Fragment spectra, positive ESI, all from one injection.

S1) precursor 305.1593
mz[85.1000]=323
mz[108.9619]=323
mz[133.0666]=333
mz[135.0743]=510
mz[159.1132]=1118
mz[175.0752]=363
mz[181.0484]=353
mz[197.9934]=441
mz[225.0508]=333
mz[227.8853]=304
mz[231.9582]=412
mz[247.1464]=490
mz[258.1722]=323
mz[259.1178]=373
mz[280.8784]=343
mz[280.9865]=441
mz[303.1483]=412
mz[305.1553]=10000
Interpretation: Tentative composition C12H26NaO7+. This ion alone may not settle the call. Elutes at 0.5 min.

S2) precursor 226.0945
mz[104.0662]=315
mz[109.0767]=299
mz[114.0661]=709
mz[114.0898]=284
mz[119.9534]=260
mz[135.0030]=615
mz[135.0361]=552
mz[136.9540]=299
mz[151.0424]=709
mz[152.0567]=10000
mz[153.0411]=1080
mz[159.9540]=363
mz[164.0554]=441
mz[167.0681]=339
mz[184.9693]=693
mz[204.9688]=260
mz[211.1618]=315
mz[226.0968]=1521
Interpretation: Tentatively Acyclovir, Nc1nc(O)c2ncn(COCCO)c2n1 (C8H11N5O3, [M+H]+). Class: Imidazopyrimidines. (p = 0.58). Elutes at 0.5 min.
Ranked candidates for C8H11N5O3 [M+H]+: Acyclovir, Nc1nc(O)c2ncn(COCCO)c2n1 (0.58) | 2-amino-7-(2-hydroxyethoxymethyl)-1H-purin-6-one, Nc1nc2ncn(COCCO)c2c(=O)[nH]1 (0.09) | something else (0.33)
Annotated peaks: 114.0661 C4H8N3O+ | 152.0567 C5H6N5O+ (loss of C3H6O2) | 153.0411 C5H5N4O2+ (loss of C3H7NO) | 164.0554 C6H6N5O+ (loss of C2H6O2)

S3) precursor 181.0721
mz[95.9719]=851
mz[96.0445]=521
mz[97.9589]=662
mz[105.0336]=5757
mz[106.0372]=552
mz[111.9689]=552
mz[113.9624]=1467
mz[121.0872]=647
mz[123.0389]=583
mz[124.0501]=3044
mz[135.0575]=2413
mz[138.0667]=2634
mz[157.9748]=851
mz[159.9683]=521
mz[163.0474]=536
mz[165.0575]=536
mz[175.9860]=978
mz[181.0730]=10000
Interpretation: Ion C7H9N4O2+, likely [M+H]+ of C7H8N4O2; structure open. Elutes at 0.6 min.

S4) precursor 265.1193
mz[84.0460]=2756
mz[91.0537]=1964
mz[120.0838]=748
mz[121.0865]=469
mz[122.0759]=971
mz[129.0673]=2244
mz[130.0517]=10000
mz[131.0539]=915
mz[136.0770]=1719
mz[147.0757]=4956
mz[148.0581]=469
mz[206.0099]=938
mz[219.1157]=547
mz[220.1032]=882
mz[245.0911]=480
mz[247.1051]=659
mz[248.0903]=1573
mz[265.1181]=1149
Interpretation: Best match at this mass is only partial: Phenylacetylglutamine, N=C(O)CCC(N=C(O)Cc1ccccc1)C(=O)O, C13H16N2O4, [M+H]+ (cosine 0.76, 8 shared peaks). Tentative formulas, best first: C13H17N2O4+, score 0.86. Top candidate: [M+H]+ of C13H16N2O4. If C13H17N2O4+: main product ions: 248.0903 C13H14NO4+, 147.0757 C5H11N2O3+, 121.0865 C5H13O3+, 91.0537 C7H7+. Losses from the precursor: C5H7NO3 to 136.0770. Elutes at 0.6 min.

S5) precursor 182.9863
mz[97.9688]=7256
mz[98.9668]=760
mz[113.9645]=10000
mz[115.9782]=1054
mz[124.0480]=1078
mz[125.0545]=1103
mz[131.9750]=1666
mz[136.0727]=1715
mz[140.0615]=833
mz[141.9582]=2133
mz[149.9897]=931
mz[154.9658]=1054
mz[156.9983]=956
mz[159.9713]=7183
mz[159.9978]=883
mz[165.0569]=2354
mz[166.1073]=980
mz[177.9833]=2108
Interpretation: Likely inorganic or metal-containing ion. (p = 0.80). Elutes at 0.6 min.

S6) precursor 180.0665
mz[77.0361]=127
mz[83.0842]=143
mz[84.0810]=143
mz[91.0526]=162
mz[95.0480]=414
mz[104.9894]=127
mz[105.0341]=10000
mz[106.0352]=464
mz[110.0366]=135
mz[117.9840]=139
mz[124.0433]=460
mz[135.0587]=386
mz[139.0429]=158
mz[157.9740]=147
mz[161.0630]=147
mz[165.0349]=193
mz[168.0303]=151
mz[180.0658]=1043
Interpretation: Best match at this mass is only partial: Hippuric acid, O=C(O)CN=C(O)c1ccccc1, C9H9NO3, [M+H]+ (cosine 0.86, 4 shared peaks). Tentative formulas, best first: C9H10NO3+, score 0.60. Top candidate: [M+H]+ of C9H9NO3. If C9H10NO3+: peaks explained: 105.0341 C7H5O+, 95.0480 C6H7O+. Losses from the precursor: C2H5NO2 to 105.0341. Elutes at 0.6 min.

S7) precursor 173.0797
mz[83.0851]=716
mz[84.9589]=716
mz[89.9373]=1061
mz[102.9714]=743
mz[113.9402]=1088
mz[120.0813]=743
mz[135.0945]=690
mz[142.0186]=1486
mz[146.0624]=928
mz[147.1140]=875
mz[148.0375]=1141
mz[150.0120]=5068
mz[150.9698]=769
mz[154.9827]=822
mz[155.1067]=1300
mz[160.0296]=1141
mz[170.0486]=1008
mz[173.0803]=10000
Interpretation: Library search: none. Formula: undetermined. Small ions: 120.0813 C8H10N+, 83.0851 C6H11+. Elutes at 0.7 min.

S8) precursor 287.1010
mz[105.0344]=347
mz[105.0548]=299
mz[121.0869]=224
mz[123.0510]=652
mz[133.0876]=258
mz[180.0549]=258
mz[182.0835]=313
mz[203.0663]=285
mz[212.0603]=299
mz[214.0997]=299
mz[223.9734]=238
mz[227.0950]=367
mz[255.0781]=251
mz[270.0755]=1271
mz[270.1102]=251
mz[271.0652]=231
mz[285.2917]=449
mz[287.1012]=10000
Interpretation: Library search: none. Formula: undetermined. Small ions: 105.0548 C4H9O3+. Elutes at 0.7 min.

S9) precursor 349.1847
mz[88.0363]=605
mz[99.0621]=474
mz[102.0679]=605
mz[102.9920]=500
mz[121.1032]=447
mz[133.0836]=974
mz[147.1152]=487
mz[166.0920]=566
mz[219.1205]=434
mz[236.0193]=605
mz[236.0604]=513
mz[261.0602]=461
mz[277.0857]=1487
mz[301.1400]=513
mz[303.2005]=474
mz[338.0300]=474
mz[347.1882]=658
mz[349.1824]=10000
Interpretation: Tentative composition C14H30NaO8+. This ion alone may not settle the call. Elutes at 0.8 min.

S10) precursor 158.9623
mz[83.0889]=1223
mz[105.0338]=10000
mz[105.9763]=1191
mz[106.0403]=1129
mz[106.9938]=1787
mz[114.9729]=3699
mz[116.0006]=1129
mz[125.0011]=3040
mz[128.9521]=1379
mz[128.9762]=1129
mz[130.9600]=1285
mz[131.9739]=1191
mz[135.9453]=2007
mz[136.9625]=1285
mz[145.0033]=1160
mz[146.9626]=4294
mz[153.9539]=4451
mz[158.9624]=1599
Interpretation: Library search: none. Formula: undetermined. Losses from the precursor: CH2O to 128.9521, CO2 to 114.9729. Elutes at 0.9 min.

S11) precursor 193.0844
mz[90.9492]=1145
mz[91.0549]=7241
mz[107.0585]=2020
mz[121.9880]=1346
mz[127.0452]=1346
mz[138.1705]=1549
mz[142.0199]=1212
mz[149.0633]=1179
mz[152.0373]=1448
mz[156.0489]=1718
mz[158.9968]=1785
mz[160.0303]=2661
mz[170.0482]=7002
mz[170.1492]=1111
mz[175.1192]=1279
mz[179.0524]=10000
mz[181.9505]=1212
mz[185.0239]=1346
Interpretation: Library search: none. Formula: undetermined. Elutes at 1.0 min.

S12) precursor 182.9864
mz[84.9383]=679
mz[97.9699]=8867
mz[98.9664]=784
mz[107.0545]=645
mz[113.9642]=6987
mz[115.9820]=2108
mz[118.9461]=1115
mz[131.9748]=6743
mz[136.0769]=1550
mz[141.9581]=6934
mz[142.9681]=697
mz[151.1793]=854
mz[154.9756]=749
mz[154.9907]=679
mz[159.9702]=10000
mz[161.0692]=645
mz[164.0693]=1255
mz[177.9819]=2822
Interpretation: Likely inorganic or metal-containing ion. (p = 0.80). Elutes at 1.0 min.

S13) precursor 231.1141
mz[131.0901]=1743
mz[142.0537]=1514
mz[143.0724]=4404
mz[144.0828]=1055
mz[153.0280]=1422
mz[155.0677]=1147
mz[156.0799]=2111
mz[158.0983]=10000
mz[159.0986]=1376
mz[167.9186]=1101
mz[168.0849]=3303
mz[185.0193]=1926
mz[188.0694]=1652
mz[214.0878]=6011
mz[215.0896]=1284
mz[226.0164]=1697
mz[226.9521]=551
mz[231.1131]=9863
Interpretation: Tentative composition C13H15N2O2+. Elutes at 1.3 min.

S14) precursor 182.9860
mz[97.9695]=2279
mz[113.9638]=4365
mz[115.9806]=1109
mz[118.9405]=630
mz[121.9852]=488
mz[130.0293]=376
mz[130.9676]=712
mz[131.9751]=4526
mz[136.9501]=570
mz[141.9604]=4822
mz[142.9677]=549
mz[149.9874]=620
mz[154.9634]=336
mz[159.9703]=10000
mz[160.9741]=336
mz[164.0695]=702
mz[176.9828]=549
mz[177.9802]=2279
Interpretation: Likely inorganic or metal-containing ion. (p = 0.80). Elutes at 1.7 min.

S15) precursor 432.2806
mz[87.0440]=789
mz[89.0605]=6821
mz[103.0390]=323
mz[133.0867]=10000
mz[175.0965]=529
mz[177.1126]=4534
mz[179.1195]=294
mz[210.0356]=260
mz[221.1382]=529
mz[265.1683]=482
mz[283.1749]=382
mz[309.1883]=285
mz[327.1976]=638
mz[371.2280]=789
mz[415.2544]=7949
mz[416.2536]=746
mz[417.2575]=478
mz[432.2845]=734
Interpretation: [M+NH4]+ of C18H38O10, probably Nonaethylene glycol, OCCOCCOCCOCCOCCOCCOCCOCCOCCO. Class: Organooxygen compounds. (p = 0.85). Elutes at 2.3 min.
Ranked candidates for C18H38O10 [M+NH4]+: Nonaethylene glycol, OCCOCCOCCOCCOCCOCCOCCOCCOCCO (0.85) | something else (0.15)
Annotated peaks: 87.0440 C4H7O2+ | 89.0605 C4H9O2+ (piece *CCOCCO) | 133.0867 C6H13O3+ (piece *CCOCCOCCO) | 175.0965 C8H15O4+ | 177.1126 C8H17O4+ (piece *CCOCCOCCOCCO) | 221.1382 C10H21O5+ (piece *CCOCCOCCOCCOCCO) | 371.2280 C16H35O9+ (piece *OCCOCCOCCOCCOCCOCCOCCOCCO) | 415.2544 C18H39O10+ (loss of NH3) | 432.2845 C18H42NO10+ (precursor)

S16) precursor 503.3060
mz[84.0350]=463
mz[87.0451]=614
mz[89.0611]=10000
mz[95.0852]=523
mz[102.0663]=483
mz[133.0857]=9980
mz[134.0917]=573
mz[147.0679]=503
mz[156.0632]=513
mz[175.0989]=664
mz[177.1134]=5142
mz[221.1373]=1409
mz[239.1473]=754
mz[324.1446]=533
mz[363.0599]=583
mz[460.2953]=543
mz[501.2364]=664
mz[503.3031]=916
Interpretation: The ion is C22H47O12+. A better scan would help confirm this. Elutes at 2.4 min.

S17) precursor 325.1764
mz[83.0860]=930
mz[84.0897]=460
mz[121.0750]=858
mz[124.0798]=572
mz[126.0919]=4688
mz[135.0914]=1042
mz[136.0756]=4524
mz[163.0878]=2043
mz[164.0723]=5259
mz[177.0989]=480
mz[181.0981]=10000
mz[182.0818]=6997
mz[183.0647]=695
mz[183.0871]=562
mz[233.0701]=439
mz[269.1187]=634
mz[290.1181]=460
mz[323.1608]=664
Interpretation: Tentative composition C16H25N2O5+. (p = 0.65). Elutes at 2.4 min.
Annotated peaks: 83.0860 C6H11+ | 121.0750 C7H9N2+ | 126.0919 C7H12NO+ | 135.0914 C8H11N2+ | 136.0756 C8H10NO+ | 181.0981 C9H13N2O2+ | 182.0818 C9H12NO3+ | 183.0647 C9H11O4+

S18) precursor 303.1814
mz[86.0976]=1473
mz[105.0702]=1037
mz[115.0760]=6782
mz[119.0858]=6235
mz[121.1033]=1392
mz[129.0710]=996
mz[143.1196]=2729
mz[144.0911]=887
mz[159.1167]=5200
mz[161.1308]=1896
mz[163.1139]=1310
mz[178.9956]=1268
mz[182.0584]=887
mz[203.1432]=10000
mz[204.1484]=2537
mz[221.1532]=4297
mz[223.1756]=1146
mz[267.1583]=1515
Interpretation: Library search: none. Tentative formulas, best first: C16H23N4O2+, score 0.09. Small ions: 159.1167 C12H15+, 115.0760 C6H11O2+. Elutes at 2.5 min.

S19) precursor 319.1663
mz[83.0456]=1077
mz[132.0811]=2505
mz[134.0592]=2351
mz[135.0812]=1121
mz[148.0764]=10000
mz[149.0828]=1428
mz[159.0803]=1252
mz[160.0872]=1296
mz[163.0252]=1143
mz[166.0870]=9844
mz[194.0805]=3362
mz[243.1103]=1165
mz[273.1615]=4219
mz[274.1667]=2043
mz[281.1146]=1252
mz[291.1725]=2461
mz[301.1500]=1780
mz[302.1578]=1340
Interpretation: Ion C17H23N2O4+, likely [M+H]+ of C17H22N2O4; structure open. (p = 0.87). Elutes at 2.7 min.
Annotated peaks: 132.0811 C9H10N+ | 134.0592 C8H8NO+ | 135.0812 C9H11O+ | 148.0764 C9H10NO+ | 149.0828 C9H11NO+• | 159.0803 C11H11O+ | 160.0872 C11H12O+• | 163.0252 C8H5NO3+• | 166.0870 C9H12NO2+ | 194.0805 C10H12NO3+

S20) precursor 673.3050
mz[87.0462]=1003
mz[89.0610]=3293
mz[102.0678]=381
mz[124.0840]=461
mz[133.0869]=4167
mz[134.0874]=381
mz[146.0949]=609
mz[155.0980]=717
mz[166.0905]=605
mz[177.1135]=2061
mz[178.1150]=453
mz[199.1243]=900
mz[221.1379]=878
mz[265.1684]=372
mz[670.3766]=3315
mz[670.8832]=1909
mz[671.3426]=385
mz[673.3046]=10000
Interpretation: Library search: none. Formula: undetermined. Elutes at 2.8 min.

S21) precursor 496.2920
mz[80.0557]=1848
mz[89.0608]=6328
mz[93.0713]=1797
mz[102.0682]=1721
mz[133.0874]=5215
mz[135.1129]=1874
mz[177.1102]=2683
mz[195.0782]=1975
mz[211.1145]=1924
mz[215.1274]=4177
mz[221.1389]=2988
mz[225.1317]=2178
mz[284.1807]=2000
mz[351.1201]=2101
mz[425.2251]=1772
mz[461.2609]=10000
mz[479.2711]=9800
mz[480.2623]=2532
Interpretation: Tentative composition C26H42NO8+. This ion alone may not settle the call. Elutes at 2.9 min.

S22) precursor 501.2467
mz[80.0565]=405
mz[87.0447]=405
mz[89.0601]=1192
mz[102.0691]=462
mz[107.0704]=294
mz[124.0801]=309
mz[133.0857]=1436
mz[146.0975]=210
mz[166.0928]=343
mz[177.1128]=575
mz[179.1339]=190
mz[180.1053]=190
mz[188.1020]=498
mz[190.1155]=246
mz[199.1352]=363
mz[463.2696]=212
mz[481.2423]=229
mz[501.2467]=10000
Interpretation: The ion is C26H38NaO8+. This ion alone may not settle the call. Elutes at 2.9 min.

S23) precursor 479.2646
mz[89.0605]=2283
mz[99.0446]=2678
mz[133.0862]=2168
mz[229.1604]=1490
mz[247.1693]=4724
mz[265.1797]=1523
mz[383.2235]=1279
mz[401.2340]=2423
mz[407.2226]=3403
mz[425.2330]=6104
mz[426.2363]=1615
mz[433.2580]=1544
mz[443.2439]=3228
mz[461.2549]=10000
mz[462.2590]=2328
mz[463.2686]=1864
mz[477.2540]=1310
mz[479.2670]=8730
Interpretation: Ion C26H39O8+, likely [M+H]+ of C26H38O8; structure open. (p = 0.86). Elutes at 2.9 min.
Annotated peaks: 89.0605 C4H9O2+ | 99.0446 C5H7O2+ | 133.0862 C6H13O3+ | 247.1693 C16H23O2+ | 265.1797 C16H25O3+ | 383.2235 C24H31O4+ (loss of C2H8O4) | 401.2340 C24H33O5+ (loss of C2H6O3) | 407.2226 C26H31O4+ (loss of H8O4) | 425.2330 C26H33O5+ (loss of 3 H2O) | 433.2580 C25H37O6+ (loss of CH2O2) | 443.2439 C26H35O6+ (loss of 2 H2O) | 461.2549 C26H37O7+ (loss of H2O) | 479.2670 C26H39O8+ (precursor)

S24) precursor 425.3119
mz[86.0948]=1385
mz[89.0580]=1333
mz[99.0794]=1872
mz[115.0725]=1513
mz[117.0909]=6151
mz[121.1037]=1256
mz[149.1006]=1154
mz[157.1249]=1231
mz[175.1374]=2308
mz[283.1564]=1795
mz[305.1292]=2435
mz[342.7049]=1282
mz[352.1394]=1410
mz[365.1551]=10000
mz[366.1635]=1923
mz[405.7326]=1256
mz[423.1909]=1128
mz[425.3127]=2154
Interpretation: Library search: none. Formula: undetermined. Elutes at 2.9 min.

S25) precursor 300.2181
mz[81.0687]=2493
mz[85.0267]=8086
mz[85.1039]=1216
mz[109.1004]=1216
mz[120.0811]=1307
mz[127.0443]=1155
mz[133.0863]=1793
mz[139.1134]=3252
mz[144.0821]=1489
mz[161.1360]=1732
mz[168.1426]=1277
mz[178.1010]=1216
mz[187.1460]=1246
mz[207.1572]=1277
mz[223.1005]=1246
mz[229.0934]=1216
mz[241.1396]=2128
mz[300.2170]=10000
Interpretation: Tentative composition C16H30NO4+. A better scan would help confirm this. Much of the strong signal is not assigned to this ion. Elutes at 2.9 min.

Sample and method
Source: Homo sapiens
MS platform: maXis
Preparation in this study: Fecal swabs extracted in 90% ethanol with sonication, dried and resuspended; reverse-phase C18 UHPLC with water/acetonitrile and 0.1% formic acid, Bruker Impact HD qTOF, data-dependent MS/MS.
Material: feces (swab extract)
Extract: 90% ethanol
Data set: AMG 500 09202016
